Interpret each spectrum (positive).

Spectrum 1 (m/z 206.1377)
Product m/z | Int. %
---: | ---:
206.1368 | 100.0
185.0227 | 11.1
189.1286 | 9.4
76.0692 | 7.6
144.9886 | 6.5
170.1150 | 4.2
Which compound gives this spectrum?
Composition C9H20NO4+; not identified further. This scan alone may not settle the call. Elutes at 290 s.

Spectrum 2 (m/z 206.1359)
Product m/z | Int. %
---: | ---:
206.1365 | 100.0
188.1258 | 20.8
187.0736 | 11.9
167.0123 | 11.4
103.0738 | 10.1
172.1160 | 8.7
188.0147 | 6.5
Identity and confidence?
Composition C9H20NO4+; not identified further. This scan alone may not settle the call. Elutes at 302 s.

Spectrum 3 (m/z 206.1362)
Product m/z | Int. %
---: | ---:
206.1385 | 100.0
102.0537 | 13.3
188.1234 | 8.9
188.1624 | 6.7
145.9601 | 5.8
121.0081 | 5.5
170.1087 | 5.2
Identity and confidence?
Best ion formula, uncertain: C9H20NO4+. This scan alone may not settle the call. Elutes at 301 s.

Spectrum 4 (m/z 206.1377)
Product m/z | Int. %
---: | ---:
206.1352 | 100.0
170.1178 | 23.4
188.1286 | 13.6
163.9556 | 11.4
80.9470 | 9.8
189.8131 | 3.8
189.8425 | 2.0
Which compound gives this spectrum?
Precursor loses H2O to 188.1286, 2 H2O to 170.1178. Elutes at 303 s.

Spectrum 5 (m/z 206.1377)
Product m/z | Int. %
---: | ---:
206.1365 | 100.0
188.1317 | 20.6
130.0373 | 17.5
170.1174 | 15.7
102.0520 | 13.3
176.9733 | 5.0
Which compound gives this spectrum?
Likely formula C9H19NO4 ([M+H]+, ion C9H20NO4+). Elutes at 294 s.

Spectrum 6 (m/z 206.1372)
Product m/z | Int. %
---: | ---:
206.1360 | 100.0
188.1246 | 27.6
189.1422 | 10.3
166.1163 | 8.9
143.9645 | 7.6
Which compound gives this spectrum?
Composition C9H20NO4+; not identified further. This scan alone may not settle the call. Elutes at 299 s.

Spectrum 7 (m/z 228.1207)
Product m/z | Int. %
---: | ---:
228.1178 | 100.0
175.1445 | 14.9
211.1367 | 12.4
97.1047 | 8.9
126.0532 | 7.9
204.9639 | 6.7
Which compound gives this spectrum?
Composition C9H19NNaO4+; not identified further. Another ion of the same compound would help confirm this. Elutes at 297 s.

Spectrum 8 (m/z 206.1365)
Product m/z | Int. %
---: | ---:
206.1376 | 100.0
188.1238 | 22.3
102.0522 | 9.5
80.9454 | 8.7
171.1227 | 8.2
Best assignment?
Composition C9H20NO4+; not identified further. This scan alone may not settle the call. Elutes at 292 s.

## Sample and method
Mass spectrometer: maXis
Sample: run type: blank
Title: skin swabs
Keywords: skin swabs, lesions
